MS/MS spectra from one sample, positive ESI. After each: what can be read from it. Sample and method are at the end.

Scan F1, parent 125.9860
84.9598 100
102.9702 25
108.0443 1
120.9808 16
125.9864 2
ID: Probably not a sample metabolite as such: calcium adduct ion, CaC3H4NO2+. Retention time: 279 s.

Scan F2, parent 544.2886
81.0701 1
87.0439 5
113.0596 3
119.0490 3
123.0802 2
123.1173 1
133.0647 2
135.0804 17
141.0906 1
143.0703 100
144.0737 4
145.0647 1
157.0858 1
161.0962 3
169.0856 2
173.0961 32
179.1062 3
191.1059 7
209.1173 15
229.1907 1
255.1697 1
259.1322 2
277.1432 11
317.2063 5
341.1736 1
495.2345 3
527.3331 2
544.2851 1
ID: Ion C30H42NO8+, likely [M+NH4]+ of C30H38O8; structure open. Likely class: Benzene and substituted derivatives. Retention time: 302 s.

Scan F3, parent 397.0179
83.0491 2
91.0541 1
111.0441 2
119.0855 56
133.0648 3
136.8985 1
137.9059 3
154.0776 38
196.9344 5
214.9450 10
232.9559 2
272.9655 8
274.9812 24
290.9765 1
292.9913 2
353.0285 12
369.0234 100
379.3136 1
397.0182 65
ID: Neutral losses: CO to 369.0234, CO2 to 353.0285. By mass alone: 119.0855 C9H11+. Candidate ion formulas, none certain: C19H14BrN2O3+, score 0.32. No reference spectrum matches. Retention time: 316 s.

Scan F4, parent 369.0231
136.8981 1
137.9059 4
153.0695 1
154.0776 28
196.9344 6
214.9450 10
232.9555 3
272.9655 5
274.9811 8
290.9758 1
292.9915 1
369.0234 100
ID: Likely inorganic or metal-containing ion. Retention time: 321 s.

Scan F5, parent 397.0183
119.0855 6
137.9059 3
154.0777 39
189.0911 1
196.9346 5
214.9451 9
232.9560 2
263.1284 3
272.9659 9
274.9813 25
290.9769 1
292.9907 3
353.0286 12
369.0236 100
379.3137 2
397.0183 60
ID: Neutral losses: CO to 369.0236, CO2 to 353.0286. By mass alone: 119.0855 C9H11+. Candidate ion formulas, none certain: C19H14BrN2O3+, score 0.15. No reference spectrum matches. Retention time: 303 s.

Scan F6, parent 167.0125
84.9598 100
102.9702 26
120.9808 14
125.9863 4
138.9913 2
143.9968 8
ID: Likely inorganic or metal-containing ion. Retention time: 293 s.

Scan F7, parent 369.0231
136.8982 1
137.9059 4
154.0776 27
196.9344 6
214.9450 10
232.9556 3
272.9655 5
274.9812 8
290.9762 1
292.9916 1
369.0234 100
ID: Likely inorganic or metal-containing ion. Retention time: 286 s.

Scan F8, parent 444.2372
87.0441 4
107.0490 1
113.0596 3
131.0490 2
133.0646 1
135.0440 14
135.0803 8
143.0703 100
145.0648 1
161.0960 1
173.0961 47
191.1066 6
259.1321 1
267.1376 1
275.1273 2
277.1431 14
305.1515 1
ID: [M+NH4]+ of C25H30O6, probably C=C(C)C(=O)OCC(O)COc1ccc(C(C)(C)c2ccc(OCC3CO3)cc2)cc1. Likely class: Benzene and substituted derivatives. Retention time: 279 s.
Possible structures for C25H30O6 [M+NH4]+ (probability): C=C(C)C(=O)OCC(O)COc1ccc(C(C)(C)c2ccc(OCC3CO3)cc2)cc1, p=0.71; not listed, p=0.29

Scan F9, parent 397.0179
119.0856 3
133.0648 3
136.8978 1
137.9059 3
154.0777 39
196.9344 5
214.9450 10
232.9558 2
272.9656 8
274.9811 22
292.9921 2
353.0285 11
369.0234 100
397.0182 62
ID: Neutral losses: CO to 369.0234, CO2 to 353.0285. Candidate ion formulas, none certain: C19H14BrN2O3+, score 0.32. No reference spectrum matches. Retention time: 283 s.

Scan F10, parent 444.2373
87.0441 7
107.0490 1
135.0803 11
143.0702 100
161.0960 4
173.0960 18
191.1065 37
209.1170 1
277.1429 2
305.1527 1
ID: Assigned ions: 191.1065 C12H15O2+, 173.0960 C12H13O+, 143.0702 C7H11O3+. [M+NH4]+ of C25H30O6, probably C=C(C)C(=O)OCC(O)COc1ccc(C(C)(C)c2ccc(OCC3CO3)cc2)cc1. Likely class: Benzene and substituted derivatives. Retention time: 298 s.
Possible structures for C25H30O6 [M+NH4]+ (probability): C=C(C)C(=O)OCC(O)COc1ccc(C(C)(C)c2ccc(OCC3CO3)cc2)cc1, p=0.73; not listed, p=0.27

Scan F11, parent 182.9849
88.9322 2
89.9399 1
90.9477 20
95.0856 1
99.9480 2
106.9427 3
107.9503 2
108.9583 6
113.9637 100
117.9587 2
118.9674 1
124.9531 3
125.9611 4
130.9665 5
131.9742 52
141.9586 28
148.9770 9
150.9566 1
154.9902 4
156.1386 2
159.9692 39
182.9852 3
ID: Likely inorganic or metal-containing ion. Retention time: 281 s.

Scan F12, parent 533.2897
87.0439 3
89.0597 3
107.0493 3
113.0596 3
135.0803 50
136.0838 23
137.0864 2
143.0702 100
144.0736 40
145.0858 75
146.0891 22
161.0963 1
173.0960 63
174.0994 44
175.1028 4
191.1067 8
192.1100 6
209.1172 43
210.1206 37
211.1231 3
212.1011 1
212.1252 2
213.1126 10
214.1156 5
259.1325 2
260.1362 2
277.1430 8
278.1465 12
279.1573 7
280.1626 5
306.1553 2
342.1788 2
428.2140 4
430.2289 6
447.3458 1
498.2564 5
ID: By mass alone: 145.0858 C7H13O3+, 143.0702 C7H11O3+, 135.0803 C9H11O+. No formula scored well. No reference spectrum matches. Retention time: 306 s.

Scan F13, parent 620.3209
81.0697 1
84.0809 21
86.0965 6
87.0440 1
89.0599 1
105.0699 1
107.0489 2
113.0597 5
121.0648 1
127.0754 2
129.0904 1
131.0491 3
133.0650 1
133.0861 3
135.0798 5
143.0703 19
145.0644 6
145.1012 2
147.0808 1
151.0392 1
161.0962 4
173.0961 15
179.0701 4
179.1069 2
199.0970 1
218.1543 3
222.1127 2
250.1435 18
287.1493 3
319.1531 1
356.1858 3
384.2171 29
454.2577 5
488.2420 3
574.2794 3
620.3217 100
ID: By mass alone: 143.0703 C7H11O3+, 133.0861 C6H13O3+, 113.0597 C6H9O2+, 86.0965 C5H12N+, 84.0809 C5H10N+. Often a marker: 86.0965 (leucine or isoleucine immonium), 84.0809 (lysine or pipecolate immonium); isomers are possible. Candidate ion formulas, none certain: C36H46NO8+, score 0.46. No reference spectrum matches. Retention time: 281 s.

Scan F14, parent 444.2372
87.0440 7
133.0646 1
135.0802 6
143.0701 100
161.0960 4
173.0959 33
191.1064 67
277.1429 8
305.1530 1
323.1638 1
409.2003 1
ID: Assigned ions: 191.1064 C12H15O2+, 143.0701 C7H11O3+. [M+NH4]+ of C25H30O6, probably C=C(C)C(=O)OCC(O)COc1ccc(C(C)(C)c2ccc(OCC3CO3)cc2)cc1. Likely class: Benzene and substituted derivatives. Retention time: 288 s.
Possible structures for C25H30O6 [M+NH4]+ (probability): C=C(C)C(=O)OCC(O)COc1ccc(C(C)(C)c2ccc(OCC3CO3)cc2)cc1, p=0.73; not listed, p=0.27

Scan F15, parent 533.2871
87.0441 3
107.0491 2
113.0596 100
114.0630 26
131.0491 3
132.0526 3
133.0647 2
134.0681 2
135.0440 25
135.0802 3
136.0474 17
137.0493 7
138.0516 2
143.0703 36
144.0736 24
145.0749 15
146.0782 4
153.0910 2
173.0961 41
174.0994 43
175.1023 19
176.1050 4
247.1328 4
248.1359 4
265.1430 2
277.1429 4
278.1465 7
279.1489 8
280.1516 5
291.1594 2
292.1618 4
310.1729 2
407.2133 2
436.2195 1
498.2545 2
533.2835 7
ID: By mass alone: 143.0703 C7H11O3+, 113.0596 C6H9O2+. No formula scored well. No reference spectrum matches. Retention time: 316 s.

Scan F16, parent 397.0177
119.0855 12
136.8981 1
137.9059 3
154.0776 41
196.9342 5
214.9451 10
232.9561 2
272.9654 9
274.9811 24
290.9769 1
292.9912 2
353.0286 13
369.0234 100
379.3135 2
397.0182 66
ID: Neutral losses: CO to 369.0234, CO2 to 353.0286. By mass alone: 119.0855 C9H11+. Candidate ion formulas, none certain: C19H14BrN2O3+, score 0.33. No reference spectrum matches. Retention time: 309 s.

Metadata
Source: Homo sapiens
MS platform: Q Exactive
Study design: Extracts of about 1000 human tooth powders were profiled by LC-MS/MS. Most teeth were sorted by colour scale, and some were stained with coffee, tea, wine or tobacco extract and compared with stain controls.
Clinical group: no disease reported
Extract: methanol-water (1:1)
Method: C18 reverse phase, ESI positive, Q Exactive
Material: tooth powder
Data set: phase2 1000 teeth
Keywords: Teeth, Stains
